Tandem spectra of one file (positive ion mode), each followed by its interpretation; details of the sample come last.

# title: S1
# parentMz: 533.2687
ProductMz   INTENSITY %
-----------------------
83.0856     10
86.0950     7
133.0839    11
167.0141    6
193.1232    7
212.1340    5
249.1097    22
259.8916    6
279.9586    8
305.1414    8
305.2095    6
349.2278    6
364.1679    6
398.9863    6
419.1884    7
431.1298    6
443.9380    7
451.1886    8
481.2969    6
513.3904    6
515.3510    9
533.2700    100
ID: Fragments with one fitting formula: 86.0950 C5H12N+, 83.0856 C6H11+. Often a marker: 86.0950 (leucine or isoleucine immonium); isomers are possible. tR 5.6 min.

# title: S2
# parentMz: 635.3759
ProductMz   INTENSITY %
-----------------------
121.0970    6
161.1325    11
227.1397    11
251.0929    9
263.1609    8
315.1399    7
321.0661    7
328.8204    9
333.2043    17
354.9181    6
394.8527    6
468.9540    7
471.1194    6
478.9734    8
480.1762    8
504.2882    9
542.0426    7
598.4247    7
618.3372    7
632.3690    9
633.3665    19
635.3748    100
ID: Fragments with one fitting formula: 161.1325 C12H17+. tR 6.3 min.

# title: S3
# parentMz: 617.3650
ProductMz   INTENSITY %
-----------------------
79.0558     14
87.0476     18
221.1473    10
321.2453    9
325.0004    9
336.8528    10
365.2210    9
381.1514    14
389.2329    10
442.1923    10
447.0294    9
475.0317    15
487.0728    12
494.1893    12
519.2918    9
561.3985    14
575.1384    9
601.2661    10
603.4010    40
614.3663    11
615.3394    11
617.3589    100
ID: No confident match or formula. tR 7.1 min.

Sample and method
Organism or sample type: Citrus sinensis
MS platform: maXis 4G
This injection: extract: ethanol (100%); material: leaf
Data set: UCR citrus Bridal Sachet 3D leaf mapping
